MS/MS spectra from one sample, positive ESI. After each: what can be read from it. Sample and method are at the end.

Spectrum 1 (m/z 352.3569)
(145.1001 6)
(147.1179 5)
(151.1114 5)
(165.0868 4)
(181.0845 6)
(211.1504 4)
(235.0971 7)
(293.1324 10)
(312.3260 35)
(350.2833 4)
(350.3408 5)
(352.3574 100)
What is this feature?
Ion formula C23H46NO+; adduct and structure open. A better scan would help confirm this. Elutes at 6.5 min.

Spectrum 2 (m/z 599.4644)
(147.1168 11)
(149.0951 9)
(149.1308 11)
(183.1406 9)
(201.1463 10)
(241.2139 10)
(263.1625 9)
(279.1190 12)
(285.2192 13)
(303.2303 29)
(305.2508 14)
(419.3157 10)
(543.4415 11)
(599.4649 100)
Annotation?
Ion formula probably C36H64NaO5+. This ion alone may not settle the call. (p = 0.74). Elutes at 6.6 min.
Peak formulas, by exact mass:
- m/z 147.1168 C11H15+
- m/z 149.0951 C10H13O+
- m/z 279.1190 C13H20NaO5+
- m/z 285.2192 C18H30NaO+
- m/z 419.3157 C26H43O4+
- m/z 543.4415 C35H59O4+ loss of CH5NaO
- m/z 599.4649 precursor

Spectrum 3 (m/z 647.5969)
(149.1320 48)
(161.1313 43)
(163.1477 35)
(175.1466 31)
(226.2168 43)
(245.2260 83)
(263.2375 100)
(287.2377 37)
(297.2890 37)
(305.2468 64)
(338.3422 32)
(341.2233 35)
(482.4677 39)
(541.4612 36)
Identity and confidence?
Ion formula probably C42H79O4+. Likely class: Fatty Acyls. (p = 0.89). Elutes at 6.6 min.
Peak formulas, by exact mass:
- m/z 245.2260 C18H29+
- m/z 263.2375 C18H31O+
- m/z 287.2377 C20H31O+

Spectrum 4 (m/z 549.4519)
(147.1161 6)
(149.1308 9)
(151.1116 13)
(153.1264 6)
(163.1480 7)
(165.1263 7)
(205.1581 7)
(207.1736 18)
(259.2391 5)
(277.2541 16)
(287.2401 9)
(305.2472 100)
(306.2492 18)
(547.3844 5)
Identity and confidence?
Ion formula probably C34H61O5+. (p = 0.80). Elutes at 6.7 min.
Peak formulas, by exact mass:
- m/z 147.1161 C11H15+
- m/z 151.1116 C10H15O+
- m/z 153.1264 C10H17O+
- m/z 165.1263 C11H17O+
- m/z 205.1581 C14H21O+
- m/z 207.1736 C14H23O+

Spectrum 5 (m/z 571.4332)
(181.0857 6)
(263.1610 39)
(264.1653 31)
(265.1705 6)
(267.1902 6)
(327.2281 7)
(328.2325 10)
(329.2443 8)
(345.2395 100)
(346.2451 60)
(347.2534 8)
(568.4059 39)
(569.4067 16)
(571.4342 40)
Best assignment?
Ion formula probably C34H60NaO5+. This ion alone may not settle the call. Elutes at 6.7 min.

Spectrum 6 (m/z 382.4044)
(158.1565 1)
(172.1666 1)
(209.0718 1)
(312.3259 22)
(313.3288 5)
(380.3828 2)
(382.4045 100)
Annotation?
Ion formula probably C25H52NO+. A better scan would help confirm this. (p = 0.78). Elutes at 6.8 min.
Peak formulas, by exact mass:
- m/z 312.3259 C20H42NO+ loss of C5H10
- m/z 382.4045 precursor

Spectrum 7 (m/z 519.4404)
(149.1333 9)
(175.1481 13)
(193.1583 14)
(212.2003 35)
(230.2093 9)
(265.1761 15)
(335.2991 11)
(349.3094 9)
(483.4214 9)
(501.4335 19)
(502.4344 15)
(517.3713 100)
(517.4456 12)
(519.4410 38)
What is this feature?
Ion formula probably C33H59O4+. Some main peaks are unassigned, so the spectrum may be mixed. Elutes at 6.8 min.

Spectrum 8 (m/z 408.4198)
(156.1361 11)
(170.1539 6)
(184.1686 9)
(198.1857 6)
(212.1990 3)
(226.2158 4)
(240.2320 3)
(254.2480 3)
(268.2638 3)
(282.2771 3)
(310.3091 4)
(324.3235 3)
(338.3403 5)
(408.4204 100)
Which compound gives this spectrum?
Tentatively CCCCCCCCC=CCCCCCCCCCCCC(=O)NCCCCC or a related isomer (C27H53NO, [M+H]+). Likely class: Fatty Acyls. (p = 0.55). Elutes at 6.8 min.
Candidates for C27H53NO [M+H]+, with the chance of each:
- CCCCCCCCC=CCCCCCCCCCCCC(=O)NCCCCC, p=0.55
- none of these, p=0.45
Peak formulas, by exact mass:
- m/z 170.1539 C10H20NO+
- m/z 184.1686 C11H22NO+
- m/z 198.1857 C12H24NO+
- m/z 226.2158 C14H28NO+
- m/z 240.2320 C15H30NO+
- m/z 254.2480 C16H32NO+
- m/z 268.2638 C17H34NO+
- m/z 310.3091 C20H40NO+ loss of C7H14
- m/z 338.3403 C22H44NO+ loss of C5H10
- m/z 408.4204 precursor

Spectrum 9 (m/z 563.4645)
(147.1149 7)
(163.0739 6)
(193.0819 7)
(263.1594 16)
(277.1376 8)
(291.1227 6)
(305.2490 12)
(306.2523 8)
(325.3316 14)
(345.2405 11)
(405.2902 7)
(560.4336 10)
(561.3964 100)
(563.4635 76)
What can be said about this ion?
Ion formula probably C35H63O5+. A better scan would help confirm this. Elutes at 6.8 min.

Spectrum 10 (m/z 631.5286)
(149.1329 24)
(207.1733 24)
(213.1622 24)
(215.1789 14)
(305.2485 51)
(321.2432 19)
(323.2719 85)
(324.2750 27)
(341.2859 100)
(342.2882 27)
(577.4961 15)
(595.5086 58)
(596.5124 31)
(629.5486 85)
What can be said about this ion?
Ion formula probably C40H71O5+. Elutes at 6.8 min.

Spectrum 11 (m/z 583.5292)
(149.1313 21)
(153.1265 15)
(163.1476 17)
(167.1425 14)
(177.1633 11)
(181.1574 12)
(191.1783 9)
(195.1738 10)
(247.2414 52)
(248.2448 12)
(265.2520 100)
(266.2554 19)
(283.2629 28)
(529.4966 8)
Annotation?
Tentatively 12-(12-hydroxyoctadecanoyloxy)octadecanoic acid, CCCCCCC(O)CCCCCCCCCCC(=O)OC(CCCCCC)CCCCCCCCCCC(=O)O or a related isomer (C36H70O5, [M+H]+). Likely class: Fatty Acyls. (p = 0.52). Elutes at 7.0 min.
Candidates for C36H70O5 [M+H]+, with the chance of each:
- 12-(12-hydroxyoctadecanoyloxy)octadecanoic acid, CCCCCCC(O)CCCCCCCCCCC(=O)OC(CCCCCC)CCCCCCCCCCC(=O)O, p=0.23
- 12-(7-hydroxyoctadecanoyloxy)octadecanoic acid, CCCCCCCCCCCC(O)CCCCCC(=O)OC(CCCCCC)CCCCCCCCCCC(=O)O, p=0.08
- 2-(12-hydroxyoctadecanoyloxy)octadecanoic acid, CCCCCCCCCCCCCCCCC(OC(=O)CCCCCCCCCCC(O)CCCCCC)C(=O)O, p=0.08
- 2-(18-hydroxyoctadecanoyloxy)octadecanoic acid, CCCCCCCCCCCCCCCCC(OC(=O)CCCCCCCCCCCCCCCCCO)C(=O)O, p=0.04
- none of these, p=0.57
Peak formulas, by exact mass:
- m/z 153.1265 C10H17O+
- m/z 167.1425 C11H19O+
- m/z 177.1633 C13H21+
- m/z 181.1574 C12H21O+
- m/z 191.1783 C14H23+
- m/z 195.1738 C13H23O+
- m/z 247.2414 C18H31+
- m/z 265.2520 C18H33O+
- m/z 283.2629 C18H35O2+
- m/z 529.4966 C36H65O2+ loss of 3 H2O

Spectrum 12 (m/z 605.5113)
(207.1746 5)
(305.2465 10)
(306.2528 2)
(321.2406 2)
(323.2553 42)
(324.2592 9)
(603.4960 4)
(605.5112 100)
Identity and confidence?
Tentatively 12-(12-hydroxyoctadecanoyloxy)octadecanoic acid, CCCCCCC(O)CCCCCCCCCCC(=O)OC(CCCCCC)CCCCCCCCCCC(=O)O or a related isomer (C36H70O5, [M+Na]+). Likely class: Fatty Acyls. This ion alone may not settle the call. (p = 0.51). Elutes at 7.0 min.
Peak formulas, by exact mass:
- m/z 207.1746 C14H23O+
- m/z 323.2553 C18H36NaO3+
- m/z 605.5112 precursor

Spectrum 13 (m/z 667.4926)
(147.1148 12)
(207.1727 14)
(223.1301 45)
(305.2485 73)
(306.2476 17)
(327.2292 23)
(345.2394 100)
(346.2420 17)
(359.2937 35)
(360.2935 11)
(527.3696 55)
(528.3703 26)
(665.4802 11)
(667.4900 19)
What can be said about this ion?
No confident formula. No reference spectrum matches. Elutes at 7.0 min.

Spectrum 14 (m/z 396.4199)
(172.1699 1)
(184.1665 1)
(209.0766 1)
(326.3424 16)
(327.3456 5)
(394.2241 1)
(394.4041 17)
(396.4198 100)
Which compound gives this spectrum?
Ion formula C26H54NO+; adduct and structure open. Elutes at 7.1 min.

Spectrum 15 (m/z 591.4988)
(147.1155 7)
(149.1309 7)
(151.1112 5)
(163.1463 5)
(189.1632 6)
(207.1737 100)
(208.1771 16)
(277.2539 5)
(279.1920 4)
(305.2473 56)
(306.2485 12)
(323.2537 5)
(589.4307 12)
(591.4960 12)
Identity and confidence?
Ion formula probably C37H67O5+. (p = 0.81). Elutes at 7.1 min.
Peak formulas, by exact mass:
- m/z 151.1112 C10H15O+
- m/z 189.1632 C14H21+
- m/z 207.1737 C14H23O+
- m/z 591.4960 precursor

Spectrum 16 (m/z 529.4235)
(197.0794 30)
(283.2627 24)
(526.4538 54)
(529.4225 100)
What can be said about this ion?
Ion formula probably C34H57O4+. A better scan would help confirm this. Elutes at 7.2 min.

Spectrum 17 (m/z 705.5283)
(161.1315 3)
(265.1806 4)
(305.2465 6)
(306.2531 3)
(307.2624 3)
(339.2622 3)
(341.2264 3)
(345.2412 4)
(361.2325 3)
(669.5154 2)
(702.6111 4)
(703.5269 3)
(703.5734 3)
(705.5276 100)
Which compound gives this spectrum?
No confident formula. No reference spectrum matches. Elutes at 7.2 min.

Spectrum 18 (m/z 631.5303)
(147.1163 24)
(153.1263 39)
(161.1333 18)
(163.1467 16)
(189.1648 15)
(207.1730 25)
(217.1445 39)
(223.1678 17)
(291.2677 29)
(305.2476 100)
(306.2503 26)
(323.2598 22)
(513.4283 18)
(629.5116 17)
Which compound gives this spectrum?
Ion formula probably C40H71O5+. Elutes at 7.3 min.
Peak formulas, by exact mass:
- m/z 147.1163 C11H15+
- m/z 153.1263 C10H17O+
- m/z 207.1730 C14H23O+
- m/z 223.1678 C14H23O2+
- m/z 291.2677 C20H35O+
- m/z 513.4283 C34H57O3+

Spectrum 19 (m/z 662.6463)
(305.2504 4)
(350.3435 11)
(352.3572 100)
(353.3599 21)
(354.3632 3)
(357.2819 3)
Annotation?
Candidate ion formulas, none certain: C43H84NO3+ (33% of fragment height). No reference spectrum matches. Elutes at 7.4 min.

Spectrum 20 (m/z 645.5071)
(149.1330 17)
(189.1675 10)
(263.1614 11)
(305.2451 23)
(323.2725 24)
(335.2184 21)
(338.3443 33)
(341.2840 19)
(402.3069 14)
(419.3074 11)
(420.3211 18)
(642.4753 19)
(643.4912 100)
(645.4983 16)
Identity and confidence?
Ion formula probably C38H70NaO6+. A better scan would help confirm this. Elutes at 7.5 min.

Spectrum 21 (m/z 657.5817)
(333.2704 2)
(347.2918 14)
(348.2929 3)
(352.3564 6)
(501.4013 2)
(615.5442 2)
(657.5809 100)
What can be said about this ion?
Ion formula C41H78NaO4+; adduct and structure open. This ion alone may not settle the call. Elutes at 7.7 min.

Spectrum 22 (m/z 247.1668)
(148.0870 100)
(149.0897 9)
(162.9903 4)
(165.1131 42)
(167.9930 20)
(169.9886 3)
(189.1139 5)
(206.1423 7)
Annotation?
Fragments with one fitting formula: 165.1131 C8H13N4+. Candidate ion formulas, none certain: C12H19N6+ (58% of fragment height). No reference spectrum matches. Elutes at 11.1 min.

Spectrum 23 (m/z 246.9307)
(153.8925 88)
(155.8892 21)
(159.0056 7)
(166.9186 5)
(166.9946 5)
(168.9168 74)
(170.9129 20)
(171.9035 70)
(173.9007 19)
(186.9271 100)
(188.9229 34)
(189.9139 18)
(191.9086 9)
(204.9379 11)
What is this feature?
Likely inorganic or metal-containing ion. (p = 0.80). Elutes at 11.3 min.

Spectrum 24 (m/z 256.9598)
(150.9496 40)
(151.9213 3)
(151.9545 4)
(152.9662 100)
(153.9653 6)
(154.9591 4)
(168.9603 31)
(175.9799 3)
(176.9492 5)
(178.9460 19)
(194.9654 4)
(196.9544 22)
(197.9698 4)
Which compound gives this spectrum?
Likely inorganic or metal-containing ion. (p = 0.80). Elutes at 11.4 min.

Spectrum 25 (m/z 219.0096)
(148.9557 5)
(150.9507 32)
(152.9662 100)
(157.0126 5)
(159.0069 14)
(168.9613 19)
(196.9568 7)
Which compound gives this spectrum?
Likely inorganic or metal-containing ion. (p = 0.80). Elutes at 11.4 min.

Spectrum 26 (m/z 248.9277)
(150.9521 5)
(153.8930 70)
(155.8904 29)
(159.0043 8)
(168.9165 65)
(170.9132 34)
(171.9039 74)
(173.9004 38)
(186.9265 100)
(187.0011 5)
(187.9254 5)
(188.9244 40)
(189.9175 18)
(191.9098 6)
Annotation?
Likely inorganic or metal-containing ion. (p = 0.80). Elutes at 11.5 min.

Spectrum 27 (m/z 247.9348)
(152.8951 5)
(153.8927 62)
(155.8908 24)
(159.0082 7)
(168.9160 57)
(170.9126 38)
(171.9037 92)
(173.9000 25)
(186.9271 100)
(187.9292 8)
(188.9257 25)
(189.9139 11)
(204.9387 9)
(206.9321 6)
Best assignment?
Likely inorganic or metal-containing ion. (p = 0.80). Elutes at 11.6 min.

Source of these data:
Instrument: maXis
Method: LC-MS/MS, maXis Q-ToF, positive mode
Run type: standard
Material: synthetic acyl ester mixture with fatty acid C20:2
Study: Synthetic mixtures of acyl esters
MassIVE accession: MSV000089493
